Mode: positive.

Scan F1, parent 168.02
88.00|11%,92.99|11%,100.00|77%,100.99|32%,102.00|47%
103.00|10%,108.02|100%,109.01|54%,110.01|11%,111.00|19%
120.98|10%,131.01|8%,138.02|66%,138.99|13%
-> Reads as magnesium adduct ion (MgC5H8N2OS+). Eluted at 189 s.

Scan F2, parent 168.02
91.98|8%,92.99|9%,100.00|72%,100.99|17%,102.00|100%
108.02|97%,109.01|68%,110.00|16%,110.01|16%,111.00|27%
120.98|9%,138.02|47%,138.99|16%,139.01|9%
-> Reads as magnesium adduct ion (MgC5H8N2OS+). Eluted at 191 s.

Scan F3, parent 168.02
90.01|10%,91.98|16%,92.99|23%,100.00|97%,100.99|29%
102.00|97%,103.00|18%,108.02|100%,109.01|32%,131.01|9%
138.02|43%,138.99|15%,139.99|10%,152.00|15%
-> Reads as magnesium adduct ion (MgC5H8N2OS+). Eluted at 204 s.

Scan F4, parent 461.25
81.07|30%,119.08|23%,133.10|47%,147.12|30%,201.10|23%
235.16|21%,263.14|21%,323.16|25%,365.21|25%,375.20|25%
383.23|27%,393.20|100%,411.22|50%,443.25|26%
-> Best ion formula, uncertain: C26H37O7+. Eluted at 205 s.
Possible structures for C26H38O8 [M+H-H2O]+ (probability): C=C1CC2C(C)(CCC(=O)O)C(C(C)(C)O)CCC2(C)C2(C(=O)OC)C(=O)C(C)(O)C(=O)C12C: 12%; not listed: 88%

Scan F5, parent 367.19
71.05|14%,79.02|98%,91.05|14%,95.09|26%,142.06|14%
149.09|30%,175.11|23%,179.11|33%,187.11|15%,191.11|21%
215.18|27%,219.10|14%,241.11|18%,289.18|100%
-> Best ion formula, uncertain: C23H27O4+. This ion alone may not settle the call. Eluted at 227 s.

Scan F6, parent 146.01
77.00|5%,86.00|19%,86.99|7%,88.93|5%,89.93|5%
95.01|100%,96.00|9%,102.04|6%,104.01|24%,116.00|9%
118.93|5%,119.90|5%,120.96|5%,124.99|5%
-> Reads as inorganic or metal-containing ion. This scan alone may not settle the call. Eluted at 233 s.

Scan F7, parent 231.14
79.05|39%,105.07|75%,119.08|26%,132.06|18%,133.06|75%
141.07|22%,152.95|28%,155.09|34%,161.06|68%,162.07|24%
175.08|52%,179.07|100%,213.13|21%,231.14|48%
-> Ion formula C15H19O2+; adduct and structure open. Eluted at 239 s.

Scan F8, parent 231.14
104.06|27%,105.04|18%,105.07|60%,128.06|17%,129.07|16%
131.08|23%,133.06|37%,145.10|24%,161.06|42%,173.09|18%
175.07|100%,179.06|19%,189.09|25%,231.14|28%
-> Best ion formula, uncertain: C15H19O2+. Eluted at 240 s.

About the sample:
Acquired on: Maxis II HD Bruker q-TOF
Preparation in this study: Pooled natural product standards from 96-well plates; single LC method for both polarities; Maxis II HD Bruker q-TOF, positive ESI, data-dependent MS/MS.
Run type: standard
Dataset: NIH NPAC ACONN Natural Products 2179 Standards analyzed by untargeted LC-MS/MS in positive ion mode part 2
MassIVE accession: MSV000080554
